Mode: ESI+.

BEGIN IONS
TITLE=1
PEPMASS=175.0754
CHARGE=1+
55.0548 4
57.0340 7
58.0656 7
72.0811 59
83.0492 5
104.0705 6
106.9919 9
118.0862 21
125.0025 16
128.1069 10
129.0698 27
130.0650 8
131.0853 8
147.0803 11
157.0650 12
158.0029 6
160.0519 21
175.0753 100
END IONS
C11H11O2+; most likely C11H10O2 as [M+H]+. No structure assigned. Retention time: 104 s.

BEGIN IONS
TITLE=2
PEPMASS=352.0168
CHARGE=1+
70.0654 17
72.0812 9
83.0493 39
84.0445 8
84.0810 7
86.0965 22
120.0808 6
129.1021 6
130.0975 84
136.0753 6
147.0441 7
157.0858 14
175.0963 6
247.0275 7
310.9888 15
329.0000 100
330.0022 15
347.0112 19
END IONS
Small ions: 120.0808 C8H10N+, 86.0965 C5H12N+, 84.0810 C5H10N+, 84.0445 C4H6NO+, 72.0812 C4H10N+, 70.0654 C4H8N+. Possible markers: 86.0965 (leucine or isoleucine immonium), 70.0654 (proline immonium). No formula scored well. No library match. Retention time: 105 s.

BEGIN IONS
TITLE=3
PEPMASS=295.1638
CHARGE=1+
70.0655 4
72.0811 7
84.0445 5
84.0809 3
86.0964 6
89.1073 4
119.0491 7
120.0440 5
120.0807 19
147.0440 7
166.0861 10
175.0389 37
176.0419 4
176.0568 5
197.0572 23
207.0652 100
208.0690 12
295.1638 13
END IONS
[M+H]+ of C15H22N2O4; best candidate, uncertain: Sinapoylputrescine, COc1cc(C=CC(=O)NCCCCN)cc(OC)c1O. Likely class: Phenols. Retention time: 105 s.
Annotated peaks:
  m/z 72.0811 C4H10N+
  m/z 84.0445 C4H6NO+
  m/z 86.0964 C5H12N+
  m/z 89.1073 C4H13N2+
  m/z 119.0491 C8H7O+
  m/z 120.0440 C7H6NO+
  m/z 120.0807 C8H10N+
  m/z 147.0440 C9H7O2+
  m/z 166.0861 C9H12NO2+
  m/z 207.0652 C11H11O4+ loss of C4H12N2
  m/z 295.1638 C15H23N2O4+ precursor
Candidates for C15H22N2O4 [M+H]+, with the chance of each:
  Sinapoylputrescine, COc1cc(C=CC(=O)NCCCCN)cc(OC)c1O, p=0.70
  something else, p=0.30

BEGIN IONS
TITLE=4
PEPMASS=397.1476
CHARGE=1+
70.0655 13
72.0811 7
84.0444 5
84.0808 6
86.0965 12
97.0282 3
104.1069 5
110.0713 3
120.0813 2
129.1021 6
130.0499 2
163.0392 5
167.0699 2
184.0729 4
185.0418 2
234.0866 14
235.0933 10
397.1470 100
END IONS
Mass differences fit C6H10O5 to 235.0933. Small ions: 130.0499 C5H8NO3+, 120.0813 C8H10N+, 104.1069 C5H14NO+, 86.0965 C5H12N+, 84.0808 C5H10N+, 84.0444 C4H6NO+, 72.0811 C4H10N+, 70.0655 C4H8N+. Possible markers: 104.1069 (choline), 84.0808 (lysine or pipecolate immonium), 84.0444 (glutamate or glutamine fragment). No formula scored well. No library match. Retention time: 106 s.

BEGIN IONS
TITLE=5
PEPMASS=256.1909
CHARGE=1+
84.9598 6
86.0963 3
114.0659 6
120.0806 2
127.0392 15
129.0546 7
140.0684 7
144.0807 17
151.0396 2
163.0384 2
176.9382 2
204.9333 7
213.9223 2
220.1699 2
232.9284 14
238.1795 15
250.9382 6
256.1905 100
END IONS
Ion formula C14H26NO3+; adduct and structure open. A better scan would help confirm this. Retention time: 106 s.

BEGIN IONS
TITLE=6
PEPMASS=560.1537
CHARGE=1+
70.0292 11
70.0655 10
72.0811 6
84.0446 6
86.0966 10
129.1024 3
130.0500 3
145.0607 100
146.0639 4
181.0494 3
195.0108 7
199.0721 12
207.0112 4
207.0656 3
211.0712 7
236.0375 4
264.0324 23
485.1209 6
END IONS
Small ions: 145.0607 C5H9N2O3+, 86.0966 C5H12N+, 84.0446 C4H6NO+, 72.0811 C4H10N+, 70.0655 C4H8N+, 70.0292 C3H4NO+. Formula candidates: C22H30N3O12S+, score 0.21. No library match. Retention time: 107 s.

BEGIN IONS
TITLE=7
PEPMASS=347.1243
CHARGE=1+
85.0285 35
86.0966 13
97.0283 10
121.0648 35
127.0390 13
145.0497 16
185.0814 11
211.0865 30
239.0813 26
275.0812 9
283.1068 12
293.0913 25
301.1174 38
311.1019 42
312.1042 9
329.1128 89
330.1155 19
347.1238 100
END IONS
Tentative composition C17H19N2O6+. Retention time: 108 s.
Annotated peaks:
  m/z 85.0285 C4H5O2+
  m/z 86.0966 C5H12N+
  m/z 97.0283 C5H5O2+
  m/z 121.0648 C8H9O+
  m/z 127.0390 C6H7O3+
  m/z 145.0497 C6H9O4+
  m/z 185.0814 C9H13O4+
  m/z 211.0865 C13H11N2O+
  m/z 239.0813 C14H11N2O2+
  m/z 275.0812 C17H11N2O2+ loss of H8O4
  m/z 283.1068 C16H15N2O3+ loss of CH2O2 + H2O
  m/z 293.0913 C17H13N2O3+ loss of 3 H2O
  m/z 301.1174 C16H17N2O4+ loss of CH2O2
  m/z 311.1019 C17H15N2O4+ loss of 2 H2O
  m/z 329.1128 C17H17N2O5+ loss of H2O
  m/z 347.1238 C17H19N2O6+ precursor
Candidates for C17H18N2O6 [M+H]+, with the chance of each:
  O=C(O)c1cc2c([nH]c3ccccc32)c(C(O)CC(O)C(O)CO)n1 (in silico), p=0.11
  something else, p=0.89

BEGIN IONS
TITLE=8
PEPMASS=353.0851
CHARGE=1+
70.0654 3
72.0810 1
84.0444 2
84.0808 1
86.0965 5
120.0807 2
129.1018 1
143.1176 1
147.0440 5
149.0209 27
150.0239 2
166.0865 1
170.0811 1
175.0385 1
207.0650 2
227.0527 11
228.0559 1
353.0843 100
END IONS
Small ions: 120.0807 C8H10N+, 86.0965 C5H12N+, 84.0444 C4H6NO+, 70.0654 C4H8N+. Possible markers: 86.0965 (leucine or isoleucine immonium). No formula scored well. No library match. Retention time: 108 s.

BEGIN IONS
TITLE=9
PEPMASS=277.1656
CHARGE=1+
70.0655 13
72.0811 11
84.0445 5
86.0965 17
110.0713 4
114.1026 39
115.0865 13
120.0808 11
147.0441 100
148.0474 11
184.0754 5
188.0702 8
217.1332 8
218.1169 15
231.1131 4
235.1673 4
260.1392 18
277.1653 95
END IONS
Likely Coumaroyl agmatine, NC(N)=NCCCCNC(=O)C=Cc1ccc(O)cc1 (C14H20N4O2, [M+H]+). Likely class: Cinnamic acids and derivatives. Retention time: 109 s.
Annotated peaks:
  m/z 70.0655 C4H8N+
  m/z 72.0811 C4H10N+
  m/z 84.0445 C4H6NO+
  m/z 86.0965 C5H12N+
  m/z 110.0713 C5H8N3+
  m/z 114.1026 C5H12N3+
  m/z 115.0865 C5H11N2O+
  m/z 120.0808 C8H10N+
  m/z 147.0441 C9H7O2+ coumaroyl acylium
  m/z 184.0754 C12H10NO+ loss of C2H11N3O
  m/z 188.0702 C11H10NO2+ loss of C3H11N3
  m/z 217.1332 C13H17N2O+ loss of CH4N2O
  m/z 218.1169 C13H16NO2+ loss of CH5N3
  m/z 231.1131 C13H15N2O2+ loss of CH6N2
  m/z 260.1392 C14H18N3O2+ loss of NH3
  m/z 277.1653 C14H21N4O2+ precursor
Candidates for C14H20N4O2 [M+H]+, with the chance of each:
  Coumaroyl agmatine, NC(N)=NCCCCNC(=O)C=Cc1ccc(O)cc1, p=0.79
  something else, p=0.21

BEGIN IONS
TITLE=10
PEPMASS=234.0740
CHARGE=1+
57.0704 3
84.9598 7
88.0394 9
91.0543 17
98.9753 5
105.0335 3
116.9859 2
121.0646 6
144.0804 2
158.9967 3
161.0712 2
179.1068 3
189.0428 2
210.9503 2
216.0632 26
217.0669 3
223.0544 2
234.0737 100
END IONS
Tentative composition C10H13NNaO4+. This spectrum alone may not be enough to confirm it. Retention time: 109 s.
Annotated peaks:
  m/z 57.0704 C4H9+
  m/z 88.0394 C3H6NO2+
  m/z 91.0543 C7H7+
  m/z 105.0335 C7H5O+
  m/z 121.0646 C8H9O+
  m/z 216.0632 C10H11NNaO3+ loss of H2O
  m/z 234.0737 C10H13NNaO4+ precursor

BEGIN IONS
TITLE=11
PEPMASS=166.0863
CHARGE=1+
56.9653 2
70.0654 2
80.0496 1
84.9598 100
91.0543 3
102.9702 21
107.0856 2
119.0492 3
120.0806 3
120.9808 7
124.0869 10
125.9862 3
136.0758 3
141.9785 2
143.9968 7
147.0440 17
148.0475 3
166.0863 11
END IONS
Ion formula C9H12NO2+; adduct and structure open. Some main peaks are unassigned, so the spectrum may be mixed. Retention time: 110 s.

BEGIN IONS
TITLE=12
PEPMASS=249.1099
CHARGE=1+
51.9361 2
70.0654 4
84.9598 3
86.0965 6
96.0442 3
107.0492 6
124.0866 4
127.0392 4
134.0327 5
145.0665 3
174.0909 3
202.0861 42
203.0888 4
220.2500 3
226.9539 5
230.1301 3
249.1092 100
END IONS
Small ions: 127.0392 C6H7O3+, 124.0866 C6H10N3+, 86.0965 C5H12N+, 70.0654 C4H8N+. No formula scored well. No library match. Retention time: 110 s.

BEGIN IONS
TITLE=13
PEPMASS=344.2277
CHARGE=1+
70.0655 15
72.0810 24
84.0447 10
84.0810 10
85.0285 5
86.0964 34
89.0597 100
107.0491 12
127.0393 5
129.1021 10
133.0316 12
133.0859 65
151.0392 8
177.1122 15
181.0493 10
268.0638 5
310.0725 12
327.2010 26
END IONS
Tentative composition C14H34NO8+. Retention time: 111 s.
Annotated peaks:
  m/z 85.0285 C4H5O2+
  m/z 89.0597 C4H9O2+
  m/z 107.0491 C7H7O+
  m/z 127.0393 C6H7O3+
  m/z 133.0859 C6H13O3+
  m/z 151.0392 C8H7O3+
  m/z 177.1122 C8H17O4+
  m/z 327.2010 C14H31O8+ loss of NH3

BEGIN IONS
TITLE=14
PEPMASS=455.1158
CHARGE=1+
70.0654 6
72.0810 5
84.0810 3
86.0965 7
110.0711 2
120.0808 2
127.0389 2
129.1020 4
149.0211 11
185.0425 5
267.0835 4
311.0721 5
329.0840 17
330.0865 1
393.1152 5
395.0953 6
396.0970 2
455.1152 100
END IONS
Mass differences fit C2H4O2 to 395.0953. Small ions: 120.0808 C8H10N+, 110.0711 C5H8N3+, 86.0965 C5H12N+, 84.0810 C5H10N+, 72.0810 C4H10N+, 70.0654 C4H8N+. Possible markers: 86.0965 (leucine or isoleucine immonium), 84.0810 (lysine or pipecolate immonium), 70.0654 (proline immonium). Formula candidates: C16H19N6O10+, score 0.09. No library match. Retention time: 112 s.

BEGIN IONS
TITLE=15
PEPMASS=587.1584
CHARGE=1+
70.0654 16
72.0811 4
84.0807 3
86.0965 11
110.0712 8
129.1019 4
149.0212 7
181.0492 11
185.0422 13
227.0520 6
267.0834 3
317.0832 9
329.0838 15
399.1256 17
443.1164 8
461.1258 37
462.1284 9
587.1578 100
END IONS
Small ions: 86.0965 C5H12N+, 84.0807 C5H10N+, 72.0811 C4H10N+, 70.0654 C4H8N+. Possible markers: 86.0965 (leucine or isoleucine immonium), 70.0654 (proline immonium). No formula scored well. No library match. Retention time: 112 s.

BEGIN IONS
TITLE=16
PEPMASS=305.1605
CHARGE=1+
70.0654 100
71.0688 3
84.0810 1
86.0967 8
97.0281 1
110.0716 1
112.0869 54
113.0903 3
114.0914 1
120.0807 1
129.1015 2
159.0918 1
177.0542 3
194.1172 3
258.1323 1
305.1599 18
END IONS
Tentative composition C15H21N4O3+. Retention time: 112 s.
Annotated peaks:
  m/z 70.0654 C4H8N+
  m/z 86.0967 C5H12N+
  m/z 112.0869 C5H10N3+
  m/z 305.1599 C15H21N4O3+ precursor
Candidates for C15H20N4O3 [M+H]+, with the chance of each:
  COc1cc(C=CC(=O)NC2CCCN2C(=N)N)ccc1O (in silico), p=0.13
  something else, p=0.87

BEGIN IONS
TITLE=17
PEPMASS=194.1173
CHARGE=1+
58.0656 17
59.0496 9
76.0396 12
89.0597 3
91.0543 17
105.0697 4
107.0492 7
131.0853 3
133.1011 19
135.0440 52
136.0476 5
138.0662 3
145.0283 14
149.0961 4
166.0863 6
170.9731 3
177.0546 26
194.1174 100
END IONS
Tentative composition C11H16NO2+. Retention time: 112 s.
Annotated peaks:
  m/z 58.0656 C3H8N+
  m/z 59.0496 C3H7O+
  m/z 76.0396 C2H6NO2+
  m/z 91.0543 C7H7+
  m/z 105.0697 C8H9+ loss of C3H7NO2
  m/z 107.0492 C7H7O+ loss of C4H9NO
  m/z 131.0853 C10H11+ loss of CH5NO2
  m/z 133.1011 C10H13+ loss of CH3NO2
  m/z 135.0440 C8H7O2+ loss of C3H9N
  m/z 149.0961 C10H13O+ loss of CH3NO
  m/z 166.0863 C9H12NO2+ loss of C2H4
  m/z 194.1174 C11H16NO2+ precursor
Candidates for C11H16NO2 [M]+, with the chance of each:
  (4-carboxyphenyl)methyl-trimethylazanium, C[N+](C)(C)Cc1ccc(C(=O)O)cc1, p=0.16
  something else, p=0.84

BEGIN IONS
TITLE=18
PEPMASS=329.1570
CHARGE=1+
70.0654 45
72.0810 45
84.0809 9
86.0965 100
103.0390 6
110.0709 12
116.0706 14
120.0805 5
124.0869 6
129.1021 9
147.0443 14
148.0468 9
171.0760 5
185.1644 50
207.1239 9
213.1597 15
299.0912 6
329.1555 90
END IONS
Small ions: 171.0760 C7H11N2O3+, 120.0805 C8H10N+, 116.0706 C5H10NO2+, 110.0709 C5H8N3+, 103.0390 C4H7O3+, 86.0965 C5H12N+, 84.0809 C5H10N+, 72.0810 C4H10N+, 70.0654 C4H8N+. Possible markers: 86.0965 (leucine or isoleucine immonium), 70.0654 (proline immonium). Formula candidates: C12H21N6O5+, score 0.13. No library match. Retention time: 113 s.

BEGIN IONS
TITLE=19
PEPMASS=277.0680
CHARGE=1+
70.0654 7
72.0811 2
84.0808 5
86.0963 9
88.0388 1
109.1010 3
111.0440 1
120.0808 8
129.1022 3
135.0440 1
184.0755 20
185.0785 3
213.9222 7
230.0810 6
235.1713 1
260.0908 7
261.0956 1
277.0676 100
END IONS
Small ions: 109.1010 C8H13+, 88.0388 C3H6NO2+, 86.0963 C5H12N+, 84.0808 C5H10N+, 72.0811 C4H10N+, 70.0654 C4H8N+. Possible markers: 84.0808 (lysine or pipecolate immonium), 70.0654 (proline immonium). No formula scored well. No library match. Retention time: 114 s.

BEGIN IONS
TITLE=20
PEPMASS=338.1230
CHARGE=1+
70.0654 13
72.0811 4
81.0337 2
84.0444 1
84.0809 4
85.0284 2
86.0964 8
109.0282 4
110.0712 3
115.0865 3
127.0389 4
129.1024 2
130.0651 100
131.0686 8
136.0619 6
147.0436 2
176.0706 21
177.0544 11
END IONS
Tentatively 1-DL-(Indole-3-acetyl)-myo-inositol, O=C(Cc1c[nH]c2ccccc12)OC1C(O)C(O)C(O)C(O)C1O or a related isomer (C16H19NO7, [M+H]+). Retention time: 115 s.
Annotated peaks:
  m/z 70.0654 C4H8N+
  m/z 72.0811 C4H10N+
  m/z 84.0809 C5H10N+
  m/z 86.0964 C5H12N+
  m/z 130.0651 C9H8N+
  m/z 176.0706 C10H10NO2+
  m/z 177.0544 C10H9O3+
Candidates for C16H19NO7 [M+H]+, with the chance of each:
  1-DL-(Indole-3-acetyl)-myo-inositol, O=C(Cc1c[nH]c2ccccc12)OC1C(O)C(O)C(O)C(O)C1O, p=0.26
  Iaa-glucose, O=C(Cc1c[nH]c2ccccc12)OC1OC(CO)C(O)C(O)C1O, p=0.15
  something else, p=0.59

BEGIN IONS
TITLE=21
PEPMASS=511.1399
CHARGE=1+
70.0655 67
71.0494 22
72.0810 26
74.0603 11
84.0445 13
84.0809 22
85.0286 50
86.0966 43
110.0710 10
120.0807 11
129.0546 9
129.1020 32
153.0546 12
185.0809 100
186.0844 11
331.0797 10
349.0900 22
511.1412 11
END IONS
Small ions: 120.0807 C8H10N+, 110.0710 C5H8N3+, 86.0966 C5H12N+, 85.0286 C4H5O2+, 84.0809 C5H10N+, 84.0445 C4H6NO+, 74.0603 C3H8NO+, 72.0810 C4H10N+, 71.0494 C4H7O+, 70.0655 C4H8N+. Possible markers: 86.0966 (leucine or isoleucine immonium), 84.0809 (lysine or pipecolate immonium), 70.0655 (proline immonium). No formula scored well. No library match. Retention time: 115 s.

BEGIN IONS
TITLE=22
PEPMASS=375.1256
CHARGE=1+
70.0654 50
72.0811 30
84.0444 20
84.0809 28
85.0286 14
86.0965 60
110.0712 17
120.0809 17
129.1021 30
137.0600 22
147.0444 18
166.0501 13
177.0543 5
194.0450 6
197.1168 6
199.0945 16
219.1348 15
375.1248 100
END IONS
Mass differences fit C6H8O6 to 199.0945. Small ions: 120.0809 C8H10N+, 86.0965 C5H12N+, 85.0286 C4H5O2+, 84.0809 C5H10N+, 84.0444 C4H6NO+, 72.0811 C4H10N+, 70.0654 C4H8N+. Possible markers: 120.0809 (phenylalanine immonium), 86.0965 (leucine or isoleucine immonium), 84.0809 (lysine or pipecolate immonium). No formula scored well. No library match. Retention time: 117 s.

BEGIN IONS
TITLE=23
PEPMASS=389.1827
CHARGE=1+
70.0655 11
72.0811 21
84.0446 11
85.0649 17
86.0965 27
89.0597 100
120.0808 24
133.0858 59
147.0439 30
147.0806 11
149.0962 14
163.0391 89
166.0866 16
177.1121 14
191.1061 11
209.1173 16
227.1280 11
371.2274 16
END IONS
Small ions: 120.0808 C8H10N+, 89.0597 C4H9O2+, 86.0965 C5H12N+, 84.0446 C4H6NO+, 72.0811 C4H10N+, 70.0655 C4H8N+. Possible markers: 120.0808 (phenylalanine immonium), 89.0597 (polyethylene glycol unit), 86.0965 (leucine or isoleucine immonium). No formula scored well. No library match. Retention time: 118 s.

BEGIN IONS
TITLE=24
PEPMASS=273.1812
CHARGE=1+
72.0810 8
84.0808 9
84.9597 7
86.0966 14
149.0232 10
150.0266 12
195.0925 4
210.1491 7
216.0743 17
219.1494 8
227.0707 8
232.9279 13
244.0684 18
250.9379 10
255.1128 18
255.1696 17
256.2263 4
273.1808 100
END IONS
Tentative composition C13H25N2O4+. A better scan would help confirm this. Retention time: 118 s.

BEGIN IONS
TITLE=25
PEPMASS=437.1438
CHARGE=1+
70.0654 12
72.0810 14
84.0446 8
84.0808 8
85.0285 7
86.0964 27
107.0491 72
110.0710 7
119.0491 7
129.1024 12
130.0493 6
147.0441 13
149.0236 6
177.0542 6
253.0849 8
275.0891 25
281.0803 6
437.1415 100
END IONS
Small ions: 130.0493 C5H8NO3+, 129.1024 C6H13N2O+, 110.0710 C5H8N3+, 86.0964 C5H12N+, 85.0285 C4H5O2+, 84.0808 C5H10N+, 84.0446 C4H6NO+, 72.0810 C4H10N+, 70.0654 C4H8N+. Possible markers: 86.0964 (leucine or isoleucine immonium), 70.0654 (proline immonium). No formula scored well. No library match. Retention time: 119 s.

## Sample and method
Species: Mus musculus
Mass spectrometer: Q Exactive
Study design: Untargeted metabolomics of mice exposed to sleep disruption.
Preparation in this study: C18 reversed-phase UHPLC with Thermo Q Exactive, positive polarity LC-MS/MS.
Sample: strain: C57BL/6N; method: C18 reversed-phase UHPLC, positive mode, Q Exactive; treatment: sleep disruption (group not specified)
Study: ONR MouseStudy
Keywords: Sleep disruption
